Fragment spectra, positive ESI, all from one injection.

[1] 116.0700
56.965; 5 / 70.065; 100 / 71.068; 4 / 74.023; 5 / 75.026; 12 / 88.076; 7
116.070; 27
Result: [M+H]+ of C5H9NO2; a weak lead is Proline, O=C(O)C1CCCN1 or something close to it. Elutes at 75 s.
Possible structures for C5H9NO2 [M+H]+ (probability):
- Proline, O=C(O)C1CCCN1, p=0.35
- none of these, p=0.65
Fragment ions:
- 70.065 = C4H8N+
- 74.023 = C2H4NO2+
- 88.076 = C4H10NO+
- 116.070 = C5H10NO2+ (precursor)

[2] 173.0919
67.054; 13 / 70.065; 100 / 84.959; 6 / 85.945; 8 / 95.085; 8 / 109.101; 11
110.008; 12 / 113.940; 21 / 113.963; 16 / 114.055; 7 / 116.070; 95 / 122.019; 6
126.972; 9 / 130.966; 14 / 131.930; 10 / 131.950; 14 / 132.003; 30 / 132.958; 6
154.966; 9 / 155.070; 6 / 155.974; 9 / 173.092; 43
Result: [M+H]+ of C7H12N2O3; a weak lead is Glycyl-L-proline, NCC(=O)N1CCCC1C(=O)O or something close to it. Elutes at 76 s.
Possible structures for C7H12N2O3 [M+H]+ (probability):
- Glycyl-L-proline, NCC(=O)N1CCCC1C(=O)O, p=0.56
- 1-(methylcarbamoyl)pyrrolidine-2-carboxylic acid, CNC(=O)N1CCCC1C(=O)O, p=0.03
- none of these, p=0.41
Fragment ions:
- 67.054 = C5H7+
- 70.065 = C4H8N+
- 114.055 = C5H8NO2+
- 116.070 = C5H10NO2+
- 173.092 = C7H13N2O3+ (precursor)

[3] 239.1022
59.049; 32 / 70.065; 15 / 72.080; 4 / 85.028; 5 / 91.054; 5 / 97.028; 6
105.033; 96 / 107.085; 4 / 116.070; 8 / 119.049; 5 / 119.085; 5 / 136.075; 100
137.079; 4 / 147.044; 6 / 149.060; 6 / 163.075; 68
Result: Ion C11H15N2O4+, likely [M+H]+ of C11H14N2O4; structure open. Class: Carboxylic acids and derivatives. Elutes at 78 s.
Possible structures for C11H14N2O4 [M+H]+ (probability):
- Gly-Tyr, NCC(=O)NC(Cc1ccc(O)cc1)C(=O)O, p=0.11
- none of these, p=0.89
Fragment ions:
- 59.049 = C3H7O+
- 70.065 = C4H8N+
- 72.080 = C4H10N+
- 85.028 = C4H5O2+
- 91.054 = C7H7+
- 97.028 = C5H5O2+
- 105.033 = C7H5O+
- 107.085 = C8H11+
- 116.070 = C5H10NO2+
- 119.049 = C8H7O+
- 119.085 = C9H11+
- 136.075 = C8H10NO+
- 147.044 = C9H7O2+
- 149.060 = C9H9O2+
- 163.075 = C10H11O2+

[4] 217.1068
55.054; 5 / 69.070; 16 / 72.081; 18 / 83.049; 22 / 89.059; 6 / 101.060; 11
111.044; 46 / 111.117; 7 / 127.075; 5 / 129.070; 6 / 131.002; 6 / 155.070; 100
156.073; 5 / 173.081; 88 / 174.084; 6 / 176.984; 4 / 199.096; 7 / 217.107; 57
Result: [M+H]+ of C10H16O5; best candidate, uncertain: Lactone G (AA-DEG), O=C1CCCCC(=O)OCCOCCO1. Elutes at 78 s.
Possible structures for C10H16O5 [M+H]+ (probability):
- Lactone G (AA-DEG), O=C1CCCCC(=O)OCCOCCO1, p=0.60
- none of these, p=0.40
Fragment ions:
- 55.054 = C4H7+
- 69.070 = C5H9+
- 83.049 = C5H7O+
- 89.059 = C4H9O2+
- 101.060 = C5H9O2+
- 111.044 = C6H7O2+
- 111.117 = C8H15+
- 127.075 = C7H11O2+
- 155.070 = C8H11O3+
- 173.081 = C8H13O4+
- 199.096 = C10H15O4+
- 217.107 = C10H17O5+ (precursor)

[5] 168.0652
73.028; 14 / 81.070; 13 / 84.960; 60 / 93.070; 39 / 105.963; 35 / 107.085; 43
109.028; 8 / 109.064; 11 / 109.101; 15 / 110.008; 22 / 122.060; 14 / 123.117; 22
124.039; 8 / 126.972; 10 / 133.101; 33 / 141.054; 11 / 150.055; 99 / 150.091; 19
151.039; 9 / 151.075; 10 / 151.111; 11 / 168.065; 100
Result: The ion is C8H10NO3+. Elutes at 78 s.

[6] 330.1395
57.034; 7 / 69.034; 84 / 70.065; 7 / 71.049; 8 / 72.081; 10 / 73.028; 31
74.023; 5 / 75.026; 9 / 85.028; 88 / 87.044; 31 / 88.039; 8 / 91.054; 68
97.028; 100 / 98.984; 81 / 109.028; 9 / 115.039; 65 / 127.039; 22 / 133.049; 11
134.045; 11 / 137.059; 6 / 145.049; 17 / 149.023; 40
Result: Best ion formula, uncertain: C11H24NO10+. Elutes at 78 s.
Possible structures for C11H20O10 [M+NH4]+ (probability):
- Vicianose, OC1COC(OCC2OC(O)C(O)C(O)C2O)C(O)C1O, p=0.12
- beta-Gal-(1->3)-Ara, OCC1OC(OC2C(O)COC(O)C2O)C(O)C(O)C1O, p=0.06
- 2-O-b-Galactopyranosyl-xylose, OCC1OC(OC2C(O)OCC(O)C2O)C(O)C(O)C1O, p=0.05
- sambubiose, OCC1OC(O)C(OC2OCC(O)C(O)C2O)C(O)C1O, p=0.05
- Galactose-beta-1,4-xylose, OCC1OC(OC2COC(O)C(O)C2O)C(O)C(O)C1O, p=0.04
- none of these, p=0.68
Fragment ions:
- 57.034 = C3H5O+
- 69.034 = C4H5O+
- 71.049 = C4H7O+
- 73.028 = C3H5O2+
- 85.028 = C4H5O2+
- 87.044 = C4H7O2+
- 91.054 = C7H7+
- 97.028 = C5H5O2+
- 109.028 = C6H5O2+
- 115.039 = C5H7O3+
- 127.039 = C6H7O3+
- 133.049 = C5H9O4+
- 137.059 = C8H9O2+
- 145.049 = C6H9O4+
- 149.023 = C8H5O3+

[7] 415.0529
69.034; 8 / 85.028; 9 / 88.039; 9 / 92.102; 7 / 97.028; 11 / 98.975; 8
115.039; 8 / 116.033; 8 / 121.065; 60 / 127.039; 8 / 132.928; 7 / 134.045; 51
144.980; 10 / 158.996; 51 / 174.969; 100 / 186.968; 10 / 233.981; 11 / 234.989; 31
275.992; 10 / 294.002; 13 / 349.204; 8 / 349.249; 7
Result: Neutral losses: C6H12O6 to 234.989. Low-mass fragments fit 116.033 C4H6NO3+, 115.039 C5H7O3+, 88.039 C3H6NO2+, 85.028 C4H5O2+. Elutes at 79 s.

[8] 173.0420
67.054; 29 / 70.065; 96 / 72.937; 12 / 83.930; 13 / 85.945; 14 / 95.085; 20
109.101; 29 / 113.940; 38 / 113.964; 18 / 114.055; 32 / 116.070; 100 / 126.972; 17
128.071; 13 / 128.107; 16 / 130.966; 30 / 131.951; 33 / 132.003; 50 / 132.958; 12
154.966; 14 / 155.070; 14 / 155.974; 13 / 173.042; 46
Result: Unknown. Elutes at 79 s.

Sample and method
The study covers: Bacteria, Fungi
MS platform: Q Exactive Plus
Sample: material: wood shavings extract; method: reverse phase LC-MS/MS, Q Exactive Plus; extract: 50% methanol soak
Study: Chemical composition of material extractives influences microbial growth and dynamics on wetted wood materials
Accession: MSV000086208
